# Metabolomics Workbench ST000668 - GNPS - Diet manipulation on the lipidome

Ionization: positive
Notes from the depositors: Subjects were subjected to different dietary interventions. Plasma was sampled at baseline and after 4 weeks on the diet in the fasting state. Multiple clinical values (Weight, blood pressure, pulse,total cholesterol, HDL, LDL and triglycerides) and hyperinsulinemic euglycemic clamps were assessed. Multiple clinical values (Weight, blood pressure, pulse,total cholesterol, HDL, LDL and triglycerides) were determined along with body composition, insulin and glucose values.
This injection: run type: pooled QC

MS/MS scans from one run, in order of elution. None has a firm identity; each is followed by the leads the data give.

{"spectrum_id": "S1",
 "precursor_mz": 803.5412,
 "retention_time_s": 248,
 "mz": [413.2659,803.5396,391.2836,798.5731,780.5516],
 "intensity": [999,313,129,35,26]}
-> Ion formula probably C48H76NaO8+.

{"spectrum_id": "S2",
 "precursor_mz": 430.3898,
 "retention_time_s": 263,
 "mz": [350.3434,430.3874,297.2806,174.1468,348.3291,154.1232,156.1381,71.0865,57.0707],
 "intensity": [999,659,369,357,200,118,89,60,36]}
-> Ion formula probably C25H52NO4+.
Peak assignments: 430.3874: C25H52NO4+ (precursor); 350.3434: C23H44NO+ (C2H8O3 lost); 297.2806: C19H37O2+ (C6H15NO2 lost); 156.1381: C9H18NO+; 154.1232: C9H16NO+; 71.0865: C5H11+

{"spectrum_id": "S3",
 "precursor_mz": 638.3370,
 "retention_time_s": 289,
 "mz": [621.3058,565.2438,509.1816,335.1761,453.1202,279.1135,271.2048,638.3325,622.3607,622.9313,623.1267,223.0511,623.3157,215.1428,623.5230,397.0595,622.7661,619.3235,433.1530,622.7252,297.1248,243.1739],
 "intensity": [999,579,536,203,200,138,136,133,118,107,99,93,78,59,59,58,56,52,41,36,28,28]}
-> Ion formula probably C33H54NO7P2+.
Chance of each structure for C33H50O7P2 [M+NH4]+: CC(C)(C)c1ccc(OP2OCC3(CO2)COP(=O)(Oc2ccc(C(C)(C)C)cc2C(C)(C)C)OC3)c(C(C)(C)C)c1: 39%; not listed: 61%
Peak assignments: 638.3325: C33H54NO7P2+ (precursor); 621.3058: C33H51O7P2+ (NH3 lost); 565.2438: C29H43O7P2+ (C4H11N lost); 509.1816: C25H35O7P2+ (C8H19N lost); 453.1202: C21H27O7P2+ (C12H27N lost); 433.1530: C19H31O7P2+; 397.0595: C17H19O7P2+; 271.2048: C19H27O+; 215.1428: C15H19O+

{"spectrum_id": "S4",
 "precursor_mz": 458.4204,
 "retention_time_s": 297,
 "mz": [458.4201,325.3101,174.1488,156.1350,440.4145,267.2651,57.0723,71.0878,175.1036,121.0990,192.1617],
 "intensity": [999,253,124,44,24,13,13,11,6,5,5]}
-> Ion formula probably C27H56NO4+. A better scan would help confirm this.
Peak assignments: 458.4201: C27H56NO4+ (precursor); 325.3101: C21H41O2+ (C6H15NO2 lost); 174.1488: C9H20NO2+

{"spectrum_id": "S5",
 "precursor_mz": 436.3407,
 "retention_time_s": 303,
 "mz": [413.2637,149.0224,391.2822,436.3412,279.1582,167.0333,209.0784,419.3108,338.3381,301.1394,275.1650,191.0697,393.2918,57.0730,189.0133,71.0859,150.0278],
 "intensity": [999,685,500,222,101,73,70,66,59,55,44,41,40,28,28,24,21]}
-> C26H46NO4+; most likely C26H42O4 as [M+NH4]+. No structure assigned. A better scan would help confirm this.
Peak assignments: 436.3412: C26H46NO4+ (precursor); 391.2822: C24H39O4+ (C2H7N lost); 279.1582: C16H23O4+ (C10H23N lost); 191.0697: C11H11O3+; 167.0333: C8H7O4+; 149.0224: C8H5O3+

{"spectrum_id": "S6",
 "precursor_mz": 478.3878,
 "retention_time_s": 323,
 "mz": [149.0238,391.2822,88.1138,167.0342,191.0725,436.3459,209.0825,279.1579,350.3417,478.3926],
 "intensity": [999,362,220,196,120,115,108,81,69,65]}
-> Ion formula probably C29H52NO4+. Possibly formed in the source.
Peak assignments: 478.3926: C29H52NO4+ (precursor); 391.2822: C24H39O4+ (C5H13N lost); 350.3417: C23H44NO+ (C6H8O3 lost); 279.1579: C16H23O4+ (C13H29N lost); 167.0342: C8H7O4+; 149.0238: C8H5O3+

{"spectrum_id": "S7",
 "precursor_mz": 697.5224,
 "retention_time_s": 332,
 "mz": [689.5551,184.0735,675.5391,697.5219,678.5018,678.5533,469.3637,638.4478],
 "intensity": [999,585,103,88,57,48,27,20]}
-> The ion is C37H75N2NaO6P+. This ion alone may not settle the call. Some main peaks are unassigned, so the spectrum may be mixed.

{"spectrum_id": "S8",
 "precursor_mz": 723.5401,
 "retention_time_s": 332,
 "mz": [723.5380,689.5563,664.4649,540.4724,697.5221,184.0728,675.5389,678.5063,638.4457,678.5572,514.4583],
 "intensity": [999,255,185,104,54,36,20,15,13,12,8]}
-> Ion formula probably C39H77N2NaO6P+. Likely class: Sphingolipids.
Peak assignments: 723.5380: C39H77N2NaO6P+ (precursor); 697.5221: C37H75N2NaO6P+ (C2H2 lost); 664.4649: C36H68NNaO6P+ (C3H9N lost)

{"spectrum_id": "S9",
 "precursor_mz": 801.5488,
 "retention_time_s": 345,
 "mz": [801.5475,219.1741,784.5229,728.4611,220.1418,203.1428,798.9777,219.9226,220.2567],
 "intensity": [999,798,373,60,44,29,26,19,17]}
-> [M+NH4]+ of C48H69N3O6; best candidate, uncertain: Irganox 3114, CC(C)(C)c1cc(Cn2c(=O)n(Cc3cc(C(C)(C)C)c(O)c(C(C)(C)C)c3)c(=O)n(Cc3cc(C(C)(C)C)c(O)c(C(C)(C)C)c3)c2=O)cc(C(C)(C)C)c1O.
Chance of each structure for C48H69N3O6 [M+NH4]+: Irganox 3114, CC(C)(C)c1cc(Cn2c(=O)n(Cc3cc(C(C)(C)C)c(O)c(C(C)(C)C)c3)c(=O)n(Cc3cc(C(C)(C)C)c(O)c(C(C)(C)C)c3)c2=O)cc(C(C)(C)C)c1O: 66%; not listed: 34%
Peak assignments: 801.5475: C48H73N4O6+ (precursor); 784.5229: C48H70N3O6+ (NH3 lost); 728.4611: C44H62N3O6+ (C4H11N lost); 219.1741: C15H23O+

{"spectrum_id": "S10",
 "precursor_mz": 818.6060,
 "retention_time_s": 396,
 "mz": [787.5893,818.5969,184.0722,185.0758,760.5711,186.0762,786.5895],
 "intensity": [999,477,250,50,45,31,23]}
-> C48H85NO7P+; most likely C48H84NO7P as [M+H]+. No structure assigned. Likely class: Glycerophospholipids. A better scan would help confirm this.
Peak assignments: 818.5969: C48H85NO7P+ (precursor); 787.5893: C47H82NO6P+•; 184.0722: C5H15NO4P+

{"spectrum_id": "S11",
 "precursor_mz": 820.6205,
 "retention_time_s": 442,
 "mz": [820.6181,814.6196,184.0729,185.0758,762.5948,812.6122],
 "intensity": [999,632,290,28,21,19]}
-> The ion is C48H87NO7P+.

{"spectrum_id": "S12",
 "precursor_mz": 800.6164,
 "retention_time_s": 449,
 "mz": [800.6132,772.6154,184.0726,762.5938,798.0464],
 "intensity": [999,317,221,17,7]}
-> C45H87NO8P+; most likely C45H86NO8P as [M+H]+. No structure assigned. Likely class: Glycerophospholipids. A better scan would help confirm this.
Peak assignments: 800.6132: C45H87NO8P+ (precursor); 772.6154: C44H87NO7P+ (CO lost); 184.0726: C5H15NO4P+

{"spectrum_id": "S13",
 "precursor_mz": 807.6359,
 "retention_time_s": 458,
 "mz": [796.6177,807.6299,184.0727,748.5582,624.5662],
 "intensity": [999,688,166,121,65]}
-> The ion is C45H89N2NaO6P+. A better scan would help confirm this. Some main peaks are unassigned, so the spectrum may be mixed.

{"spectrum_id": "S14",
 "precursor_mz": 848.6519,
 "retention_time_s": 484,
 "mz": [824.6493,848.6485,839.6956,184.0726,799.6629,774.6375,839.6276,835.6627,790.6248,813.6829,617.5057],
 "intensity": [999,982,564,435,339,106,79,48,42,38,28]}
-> Ion formula probably C50H91NO7P+.

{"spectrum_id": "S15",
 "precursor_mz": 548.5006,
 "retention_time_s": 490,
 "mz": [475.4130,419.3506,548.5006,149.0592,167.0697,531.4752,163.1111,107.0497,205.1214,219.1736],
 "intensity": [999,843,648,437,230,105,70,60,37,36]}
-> Likely Irganox 1076, CCCCCCCCCCCCCCCCCCOC(=O)CCc1cc(C(C)(C)C)c(O)c(C(C)(C)C)c1 or a close isomer (C35H62O3, [M+NH4]+). Likely class: Fatty Acyls.
Chance of each structure for C35H62O3 [M+NH4]+: Irganox 1076, CCCCCCCCCCCCCCCCCCOC(=O)CCc1cc(C(C)(C)C)c(O)c(C(C)(C)C)c1: 77%; octadecyl 3-(2,3-ditert-butyl-4-hydroxyphenyl)propanoate, CCCCCCCCCCCCCCCCCCOC(=O)CCc1ccc(O)c(C(C)(C)C)c1C(C)(C)C: 3%; not listed: 20%
Peak assignments: 548.5006: C35H66NO3+ (precursor); 531.4752: C35H63O3+ (NH3 lost); 475.4130: C31H55O3+ (C4H11N lost); 419.3506: C27H47O3+ (C8H19N lost); 167.0697: C9H11O3+; 163.1111: C11H15O+; 149.0592: C9H9O2+; 107.0497: C7H7O+

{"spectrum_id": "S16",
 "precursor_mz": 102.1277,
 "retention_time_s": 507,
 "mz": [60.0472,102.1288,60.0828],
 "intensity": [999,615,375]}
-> Ion formula probably C6H16N+. Some main peaks are unassigned, so the spectrum may be mixed.

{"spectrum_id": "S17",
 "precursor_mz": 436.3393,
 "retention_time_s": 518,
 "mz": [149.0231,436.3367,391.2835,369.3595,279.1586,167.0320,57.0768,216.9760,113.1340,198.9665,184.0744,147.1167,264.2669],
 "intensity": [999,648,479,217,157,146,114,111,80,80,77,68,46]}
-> Neutral losses: C2H7N to 391.2835. Fragments with one fitting formula: 147.1167 C11H15+. No formula scored well. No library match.

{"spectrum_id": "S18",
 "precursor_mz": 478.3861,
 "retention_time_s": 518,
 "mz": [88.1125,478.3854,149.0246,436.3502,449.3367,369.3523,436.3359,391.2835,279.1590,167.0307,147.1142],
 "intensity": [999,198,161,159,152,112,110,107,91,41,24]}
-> Ion formula probably C29H52NO4+.
Peak assignments: 478.3854: C29H52NO4+ (precursor); 391.2835: C24H39O4+ (C5H13N lost); 369.3523: C27H45+ (C2H7NO4 lost); 279.1590: C16H23O4+ (C13H29N lost); 88.1125: C5H14N+

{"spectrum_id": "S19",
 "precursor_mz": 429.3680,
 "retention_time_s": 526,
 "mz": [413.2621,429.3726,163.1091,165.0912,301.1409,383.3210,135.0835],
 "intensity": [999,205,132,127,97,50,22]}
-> Ion formula probably C29H49O2+. A better scan would help confirm this. Some main peaks are unassigned, so the spectrum may be mixed.

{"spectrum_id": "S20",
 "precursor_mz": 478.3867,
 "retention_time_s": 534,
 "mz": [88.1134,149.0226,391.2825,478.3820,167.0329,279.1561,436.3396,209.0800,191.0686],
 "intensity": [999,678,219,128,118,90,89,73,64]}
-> Ion formula probably C29H52NO4+.
Peak assignments: 436.3396: C26H46NO4+ (C3H6 lost); 391.2825: C24H39O4+ (C5H13N lost); 209.0800: C11H13O4+; 167.0329: C8H7O4+; 149.0226: C8H5O3+

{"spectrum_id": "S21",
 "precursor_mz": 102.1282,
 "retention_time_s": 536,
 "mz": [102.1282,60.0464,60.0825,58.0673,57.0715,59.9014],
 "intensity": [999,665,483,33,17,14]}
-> Ion formula probably C6H16N+. Some main peaks are unassigned, so the spectrum may be mixed.

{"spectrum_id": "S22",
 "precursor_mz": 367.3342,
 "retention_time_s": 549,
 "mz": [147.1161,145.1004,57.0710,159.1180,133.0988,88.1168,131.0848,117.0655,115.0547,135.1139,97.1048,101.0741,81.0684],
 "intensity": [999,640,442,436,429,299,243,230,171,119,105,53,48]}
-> Ranked ion formulas (unconfirmed): C27H43+ (49% of fragment height). Assuming C27H43+: assigned ions: 147.1161 C11H15+, 145.1004 C11H13+, 131.0848 C10H11+, 115.0547 C9H7+, 57.0710 C4H9+. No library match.
